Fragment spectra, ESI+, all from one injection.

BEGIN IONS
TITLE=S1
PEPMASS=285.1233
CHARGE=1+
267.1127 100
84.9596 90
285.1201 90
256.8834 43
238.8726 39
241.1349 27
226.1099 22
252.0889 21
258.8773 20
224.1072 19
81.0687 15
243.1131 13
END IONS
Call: Mass differences fit H2O to 267.1127, C2H2O to 243.1131. Retention 708 s. CE 32.

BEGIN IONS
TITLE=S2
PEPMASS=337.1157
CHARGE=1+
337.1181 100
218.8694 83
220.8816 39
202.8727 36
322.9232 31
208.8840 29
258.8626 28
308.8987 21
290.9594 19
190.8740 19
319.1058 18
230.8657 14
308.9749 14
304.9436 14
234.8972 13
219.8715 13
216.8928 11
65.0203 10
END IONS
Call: Ion formula C17H18N2NaO4+; adduct and structure open. Another ion of the same compound would help confirm this. Much of the strong signal is not assigned to this ion. The spectrum may be mixed. Retention 699 s. CE 32.

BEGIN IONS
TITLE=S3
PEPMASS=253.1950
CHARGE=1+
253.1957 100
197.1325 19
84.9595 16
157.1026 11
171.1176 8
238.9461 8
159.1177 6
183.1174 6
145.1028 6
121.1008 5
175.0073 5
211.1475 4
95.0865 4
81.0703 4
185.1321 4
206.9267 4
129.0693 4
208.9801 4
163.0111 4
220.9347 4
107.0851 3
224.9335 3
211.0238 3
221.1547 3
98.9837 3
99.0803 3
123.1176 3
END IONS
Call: Ion formula probably C19H25+. Retention 699 s. CE 32.

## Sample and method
Organism or sample type: Homo sapiens
MS platform: Thermo Q Exactive HF-X Orbitrap
Preparation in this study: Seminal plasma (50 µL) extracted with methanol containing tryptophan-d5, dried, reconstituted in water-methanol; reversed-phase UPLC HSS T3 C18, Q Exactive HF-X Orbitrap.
Sample: birth outcome: Not-live birth; material: seminal plasma; clinical group: normal semen quality; seminal quality: NSQ
Data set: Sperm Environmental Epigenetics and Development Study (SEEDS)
